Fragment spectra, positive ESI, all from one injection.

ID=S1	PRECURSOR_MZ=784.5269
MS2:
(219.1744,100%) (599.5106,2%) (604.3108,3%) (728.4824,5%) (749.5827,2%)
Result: Ion formula probably C48H70N3O6+. This scan alone may not settle the call. (p = 0.72). RT 5.6 min.
Chance of each structure for C48H69N3O6 [M+H]+: Irganox 3114, CC(C)(C)c1cc(Cn2c(=O)n(Cc3cc(C(C)(C)C)c(O)c(C(C)(C)C)c3)c(=O)n(Cc3cc(C(C)(C)C)c(O)c(C(C)(C)C)c3)c2=O)cc(C(C)(C)C)c1O (0.29); something else (0.71)
Peak assignments: 219.1744: C15H23O+

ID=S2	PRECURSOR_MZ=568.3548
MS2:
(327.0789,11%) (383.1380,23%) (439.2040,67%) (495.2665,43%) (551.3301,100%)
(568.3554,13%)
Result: Ion C34H51NO4P+, likely [M+NH4]+ of C34H47O4P; structure open. (p = 0.90). RT 5.5 min.
Chance of each structure for C34H47O4P [M+NH4]+: bis(2,4-ditert-butylphenyl) phenyl phosphate, CC(C)(C)c1ccc(OP(=O)(Oc2ccccc2)Oc2ccc(C(C)(C)C)cc2C(C)(C)C)c(C(C)(C)C)c1 (0.22); CC(C)(C)c1ccc(OP(=O)(Oc2ccc(C(C)(C)C)cc2)Oc2ccc(C(C)(C)C)cc2C(C)(C)C)cc1 (in silico) (0.12); something else (0.66)
Peak assignments: 568.3554: precursor; 551.3301: C34H48O4P+; 495.2665: C30H40O4P+; 439.2040: C26H32O4P+; 383.1380: C22H24O4P+; 327.0789: C18H16O4P+

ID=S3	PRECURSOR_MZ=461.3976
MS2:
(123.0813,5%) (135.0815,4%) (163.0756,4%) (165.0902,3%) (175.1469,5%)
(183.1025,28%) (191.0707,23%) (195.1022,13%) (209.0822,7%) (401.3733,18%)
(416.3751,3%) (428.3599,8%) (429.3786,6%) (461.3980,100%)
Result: Neutral losses: CH3NO to 416.3751. RT 6.0 min.

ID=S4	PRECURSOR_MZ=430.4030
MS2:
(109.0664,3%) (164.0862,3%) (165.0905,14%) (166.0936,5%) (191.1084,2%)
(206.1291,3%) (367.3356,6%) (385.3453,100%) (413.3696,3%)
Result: Ion formula probably C29H52NO+. (p = 0.56). RT 5.7 min.
Peak assignments: 385.3453: C27H45O+; 367.3356: C27H43+

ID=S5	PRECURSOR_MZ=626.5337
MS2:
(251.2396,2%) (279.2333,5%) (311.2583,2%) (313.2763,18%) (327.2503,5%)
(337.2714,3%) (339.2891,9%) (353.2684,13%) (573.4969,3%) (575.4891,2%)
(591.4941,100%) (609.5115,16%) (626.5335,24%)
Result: Ion formula probably C37H72NO6+. RT 6.0 min.
Peak assignments: 626.5335: precursor; 609.5115: C37H69O6+; 591.4941: C37H67O5+; 353.2684: C21H37O4+; 339.2891: C21H39O3+; 327.2503: C19H35O4+; 313.2763: C19H37O3+; 279.2333: C18H31O2+

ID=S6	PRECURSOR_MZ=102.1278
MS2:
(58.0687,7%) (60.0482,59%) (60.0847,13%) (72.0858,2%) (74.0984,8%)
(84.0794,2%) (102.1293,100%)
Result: Ion formula probably C6H16N+. RT 5.2 min.

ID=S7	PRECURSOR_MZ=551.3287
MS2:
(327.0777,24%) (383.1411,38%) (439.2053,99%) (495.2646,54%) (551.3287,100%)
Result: Ion C34H48O4P+, likely [M+H]+ of C34H47O4P; structure open. This scan alone may not settle the call. (p = 0.83). RT 5.5 min.
Chance of each structure for C34H47O4P [M+H]+: bis(2,4-ditert-butylphenyl) phenyl phosphate, CC(C)(C)c1ccc(OP(=O)(Oc2ccccc2)Oc2ccc(C(C)(C)C)cc2C(C)(C)C)c(C(C)(C)C)c1 (0.44); something else (0.56)
Peak assignments: 551.3287: precursor; 495.2646: C30H40O4P+; 439.2053: C26H32O4P+; 383.1411: C22H24O4P+; 327.0777: C18H16O4P+

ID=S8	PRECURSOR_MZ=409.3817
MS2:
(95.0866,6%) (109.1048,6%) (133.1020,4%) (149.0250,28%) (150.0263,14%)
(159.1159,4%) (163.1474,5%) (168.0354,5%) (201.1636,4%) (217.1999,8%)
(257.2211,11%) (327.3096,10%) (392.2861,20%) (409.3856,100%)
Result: Ion formula probably C30H49+. This spectrum alone may not be enough to confirm it. RT 6.0 min.

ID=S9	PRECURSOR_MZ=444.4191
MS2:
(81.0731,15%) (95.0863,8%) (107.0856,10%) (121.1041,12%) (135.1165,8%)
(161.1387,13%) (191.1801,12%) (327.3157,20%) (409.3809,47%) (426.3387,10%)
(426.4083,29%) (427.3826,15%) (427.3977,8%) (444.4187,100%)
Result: Ion C30H54NO+, likely [M+H]+ of C30H53NO; structure open. RT 6.0 min.

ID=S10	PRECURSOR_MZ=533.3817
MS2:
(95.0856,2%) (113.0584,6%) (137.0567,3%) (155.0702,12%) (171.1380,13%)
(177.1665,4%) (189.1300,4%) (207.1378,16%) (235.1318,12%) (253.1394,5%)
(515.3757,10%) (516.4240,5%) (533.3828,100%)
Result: Ion formula probably C32H53O6+. (p = 0.68). RT 6.0 min.
Peak assignments: 533.3828: precursor; 515.3757: C32H51O5+; 235.1318: C14H19O3+; 207.1378: C13H19O2+; 171.1380: C10H19O2+; 155.0702: C8H11O3+; 113.0584: C6H9O2+; 95.0856: C7H11+

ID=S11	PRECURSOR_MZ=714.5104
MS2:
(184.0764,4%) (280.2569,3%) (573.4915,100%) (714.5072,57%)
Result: Ion formula probably C39H73NO8P+. Likely class: Glycerophospholipids. (p = 0.72). RT 5.7 min.
Peak assignments: 714.5072: precursor; 573.4915: C37H65O4+

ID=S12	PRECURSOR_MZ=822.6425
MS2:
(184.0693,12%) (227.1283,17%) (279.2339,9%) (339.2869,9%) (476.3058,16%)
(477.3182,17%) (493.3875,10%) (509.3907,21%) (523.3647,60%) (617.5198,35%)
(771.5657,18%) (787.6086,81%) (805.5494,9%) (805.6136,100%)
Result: Neutral losses: NH3 to 805.6136, H2O + NH3 to 787.6086. RT 5.9 min.

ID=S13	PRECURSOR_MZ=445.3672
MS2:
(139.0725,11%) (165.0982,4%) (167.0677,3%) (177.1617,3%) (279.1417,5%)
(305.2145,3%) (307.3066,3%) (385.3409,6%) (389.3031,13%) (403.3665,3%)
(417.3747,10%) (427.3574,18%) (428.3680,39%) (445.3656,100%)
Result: Ion formula probably C29H49O3+. (p = 0.65). RT 5.2 min.
Chance of each structure for C29H48O3 [M+H]+: b-hydroxy-4b-methyl-5a-cholest-7-ene-4a-carboxylate, CC(C)CCCC(C)C1CCC2C3=CCC4C(C)(CCC(O)C4(C)C(=O)O)C3CCC21C (0.10); CCC(CCC(C)C1CCC2=C3C(O)C4OC45CC(O)CCC5(C)C3CCC21C)C(C)C (0.04); CCC1(O)CCC2(C)C(=CCC3C2C(=O)CC2(C)C(C(C)CCC(O)C(C)C)CCC32)C1 (0.03); something else (0.83)
Peak assignments: 445.3656: precursor; 427.3574: C29H47O2+; 417.3747: C28H49O2+; 389.3031: C25H41O3+; 305.2145: C19H29O3+

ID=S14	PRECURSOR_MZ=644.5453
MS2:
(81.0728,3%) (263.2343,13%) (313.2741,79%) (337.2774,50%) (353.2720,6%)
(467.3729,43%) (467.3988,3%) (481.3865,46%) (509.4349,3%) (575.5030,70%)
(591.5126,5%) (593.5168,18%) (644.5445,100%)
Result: Ion formula probably C37H74NO7+. RT 5.8 min.

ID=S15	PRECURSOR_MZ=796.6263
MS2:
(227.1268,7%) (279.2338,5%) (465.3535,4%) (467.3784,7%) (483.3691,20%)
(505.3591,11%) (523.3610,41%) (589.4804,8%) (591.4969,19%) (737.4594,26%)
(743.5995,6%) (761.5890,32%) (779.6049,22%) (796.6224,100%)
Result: Neutral losses: NH3 to 779.6049, H2O + NH3 to 761.5890. RT 6.0 min.

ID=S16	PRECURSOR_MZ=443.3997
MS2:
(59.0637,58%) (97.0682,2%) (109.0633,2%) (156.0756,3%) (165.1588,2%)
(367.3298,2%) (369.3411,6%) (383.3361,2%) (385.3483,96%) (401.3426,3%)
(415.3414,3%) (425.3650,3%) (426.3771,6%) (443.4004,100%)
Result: Ion formula probably C29H51N2O+. (p = 0.82). RT 5.7 min.
Peak assignments: 443.4004: precursor; 426.3771: C29H48NO+; 385.3483: C27H45O+

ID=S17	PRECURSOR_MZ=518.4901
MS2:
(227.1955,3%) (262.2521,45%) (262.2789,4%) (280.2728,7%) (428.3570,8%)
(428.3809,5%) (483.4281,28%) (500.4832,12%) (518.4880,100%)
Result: The ion is C34H64NO2+. This scan alone may not settle the call. (p = 0.91). RT 6.2 min.
Peak assignments: 518.4880: precursor; 500.4832: C34H62NO+; 262.2521: C18H32N+

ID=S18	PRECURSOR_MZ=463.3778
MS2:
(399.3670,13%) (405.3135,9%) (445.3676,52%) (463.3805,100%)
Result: Ion formula probably C29H51O4+. Another ion of the same compound would help confirm this. (p = 0.79). RT 5.2 min.
Peak assignments: 463.3805: precursor; 445.3676: C29H49O3+; 399.3670: C28H47O+

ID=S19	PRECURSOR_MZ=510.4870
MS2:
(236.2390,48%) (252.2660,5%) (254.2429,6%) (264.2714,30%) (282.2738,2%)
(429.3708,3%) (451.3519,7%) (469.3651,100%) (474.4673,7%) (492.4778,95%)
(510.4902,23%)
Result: The ion is C32H64NO3+. Likely class: Sphingolipids. (p = 0.97). RT 6.1 min.
Peak assignments: 510.4902: precursor; 492.4778: C32H62NO2+; 474.4673: C32H60NO+; 264.2714: C18H34N+; 236.2390: C16H30N+

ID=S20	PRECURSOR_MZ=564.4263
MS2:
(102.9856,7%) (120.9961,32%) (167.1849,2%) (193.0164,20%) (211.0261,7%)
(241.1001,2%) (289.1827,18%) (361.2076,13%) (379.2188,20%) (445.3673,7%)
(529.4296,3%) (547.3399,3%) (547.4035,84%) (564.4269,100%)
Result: Tentatively Propanoic acid, 3,3'-sulfonylbis-, didodecyl ester, CCCCCCCCCCCCOC(=O)CCS(=O)(=O)CCC(=O)OCCCCCCCCCCCC or a related isomer (C30H58O6S, [M+NH4]+). (p = 0.61). RT 5.8 min.
Chance of each structure for C30H58O6S [M+NH4]+: Propanoic acid, 3,3'-sulfonylbis-, didodecyl ester, CCCCCCCCCCCCOC(=O)CCS(=O)(=O)CCC(=O)OCCCCCCCCCCCC (0.61); something else (0.39)
Peak assignments: 564.4269: precursor; 547.4035: C30H59O6S+; 379.2188: C18H35O6S+; 193.0164: C6H9O5S+; 120.9961: C3H5O3S+; 102.9856: C3H3O2S+

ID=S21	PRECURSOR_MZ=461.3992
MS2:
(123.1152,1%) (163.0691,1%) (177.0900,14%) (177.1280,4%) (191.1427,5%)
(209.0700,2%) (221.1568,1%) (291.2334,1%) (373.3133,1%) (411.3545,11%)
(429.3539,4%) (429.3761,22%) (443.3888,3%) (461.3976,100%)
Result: Ion formula probably C30H53O3+. (p = 0.74). RT 5.3 min.
Chance of each structure for C30H52O3 [M+H]+: COC1(OC)CCC2(C)C(C1)C(=O)CC1C2CCC2(C)C(C(C)CCC(C)C(C)C)CCC12 (0.29); COCc1c(C)c(C)c(O)c2c1OC(C)(CCCC(C)CCCC(C)CCCC(C)C)CC2 (0.09); COCc1c(C)c2c(c(C)c1O)CCC(C)(CCCC(C)CCCC(C)CCCC(C)C)O2 (0.05); something else (0.57)
Peak assignments: 461.3976: precursor; 443.3888: C30H51O2+; 429.3761: C29H49O2+; 373.3133: C25H41O2+; 291.2334: C19H31O2+; 191.1427: C13H19O+; 177.1280: C12H17O+; 177.0900: C11H13O2+

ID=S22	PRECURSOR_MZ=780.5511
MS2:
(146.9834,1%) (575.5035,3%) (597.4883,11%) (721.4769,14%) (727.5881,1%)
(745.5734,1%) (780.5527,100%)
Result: Ion C42H80NNaO8P+, likely [M+Na]+ of C42H80NO8P; structure open. (p = 0.79). RT 6.1 min.
Peak assignments: 780.5527: precursor; 721.4769: C39H71NaO8P+

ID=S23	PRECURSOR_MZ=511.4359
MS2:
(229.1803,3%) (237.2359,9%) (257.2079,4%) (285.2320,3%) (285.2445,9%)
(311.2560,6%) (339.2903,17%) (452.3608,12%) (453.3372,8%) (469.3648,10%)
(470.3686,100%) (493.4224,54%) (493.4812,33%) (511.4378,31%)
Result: The ion is C31H59O5+. This scan alone may not settle the call. RT 6.1 min.

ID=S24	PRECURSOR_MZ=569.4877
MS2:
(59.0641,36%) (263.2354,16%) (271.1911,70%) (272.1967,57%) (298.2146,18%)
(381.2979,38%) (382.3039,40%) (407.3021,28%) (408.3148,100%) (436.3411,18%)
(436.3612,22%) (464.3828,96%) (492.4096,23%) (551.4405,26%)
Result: Ion formula probably C33H65N2O5+. Another ion of the same compound would help confirm this. (p = 0.82). RT 6.1 min.
Peak assignments: 492.4096: C30H54NO4+; 381.2979: C23H41O4+; 271.1911: C15H27O4+

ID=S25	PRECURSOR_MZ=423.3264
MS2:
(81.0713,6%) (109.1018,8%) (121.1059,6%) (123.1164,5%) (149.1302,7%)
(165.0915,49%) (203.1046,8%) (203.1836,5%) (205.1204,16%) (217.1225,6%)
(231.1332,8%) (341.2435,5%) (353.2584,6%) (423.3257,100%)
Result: Ion formula probably C29H43O2+. This spectrum alone may not be enough to confirm it. (p = 0.70). RT 5.3 min.
Peak assignments: 423.3257: precursor; 217.1225: C14H17O2+; 205.1204: C13H17O2+; 165.0915: C10H13O2+; 123.1164: C9H15+; 109.1018: C8H13+; 81.0713: C6H9+

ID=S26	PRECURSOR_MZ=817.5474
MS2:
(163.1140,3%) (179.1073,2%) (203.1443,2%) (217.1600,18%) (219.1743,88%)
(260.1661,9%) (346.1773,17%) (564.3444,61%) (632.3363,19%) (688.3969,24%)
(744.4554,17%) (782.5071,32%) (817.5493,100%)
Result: Ion C48H73N4O7+, likely [M+NH4]+ of C48H69N3O7; structure open. Likely class: Benzene and substituted derivatives. (p = 0.74). RT 5.1 min.
Chance of each structure for C48H69N3O7 [M+NH4]+: CC(C)(C)c1cc(Cn2c(=O)n(Cc3cc(C(C)(C)C)c(O)c(C(C)(C)C)c3)c(=O)n(C(O)c3cc(C(C)(C)C)c(O)c(C(C)(C)C)c3)c2=O)cc(C(C)(C)C)c1O (in silico) (0.12); CC(C)(C)c1cc(Cn2c(=O)n(Cc3cc(C(C)(C)C)c(O)c(C(C)(C)C)c3)c(=O)n(Cc3cc(C(C)(C)C)c(O)c(C(C)(C)CO)c3)c2=O)cc(C(C)(C)C)c1O (in silico) (0.04); something else (0.84)
Peak assignments: 817.5493: precursor; 782.5071: C48H68N3O6+; 744.4554: C44H62N3O7+; 688.3969: C40H54N3O7+; 632.3363: C36H46N3O7+; 564.3444: C33H46N3O5+; 260.1661: C16H22NO2+; 219.1743: C15H23O+; 217.1600: C15H21O+

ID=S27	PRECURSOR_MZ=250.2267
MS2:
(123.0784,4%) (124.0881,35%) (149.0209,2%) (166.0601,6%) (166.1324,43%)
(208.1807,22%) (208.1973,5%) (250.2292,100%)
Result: Ion C15H28N3+, likely [M+H]+ of C15H27N3; structure open. (p = 0.86). RT 5.2 min.
Peak assignments: 250.2292: precursor; 208.1807: C12H22N3+; 166.1324: C9H16N3+; 124.0881: C6H10N3+

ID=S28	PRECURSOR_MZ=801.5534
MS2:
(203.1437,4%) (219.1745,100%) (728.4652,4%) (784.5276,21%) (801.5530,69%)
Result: Tentatively Irganox 3114, CC(C)(C)c1cc(Cn2c(=O)n(Cc3cc(C(C)(C)C)c(O)c(C(C)(C)C)c3)c(=O)n(Cc3cc(C(C)(C)C)c(O)c(C(C)(C)C)c3)c2=O)cc(C(C)(C)C)c1O (C48H69N3O6, [M+NH4]+). (p = 0.65). RT 5.5 min.
Chance of each structure for C48H69N3O6 [M+NH4]+: Irganox 3114, CC(C)(C)c1cc(Cn2c(=O)n(Cc3cc(C(C)(C)C)c(O)c(C(C)(C)C)c3)c(=O)n(Cc3cc(C(C)(C)C)c(O)c(C(C)(C)C)c3)c2=O)cc(C(C)(C)C)c1O (0.65); something else (0.35)
Peak assignments: 801.5530: precursor; 784.5276: C48H70N3O6+; 219.1745: C15H23O+; 203.1437: C14H19O+

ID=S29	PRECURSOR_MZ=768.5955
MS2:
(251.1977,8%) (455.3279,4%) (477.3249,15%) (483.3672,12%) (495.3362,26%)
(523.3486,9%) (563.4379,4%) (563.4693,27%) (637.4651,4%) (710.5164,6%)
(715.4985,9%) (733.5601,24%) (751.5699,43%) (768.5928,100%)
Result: Neutral losses: NH3 to 751.5699, H2O + NH3 to 733.5601. RT 5.2 min.

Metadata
Sample origin: Homo sapiens
Method: positive ion mode
Material: white adipose tissue
Treatment: vehicle control (untreated)
Title: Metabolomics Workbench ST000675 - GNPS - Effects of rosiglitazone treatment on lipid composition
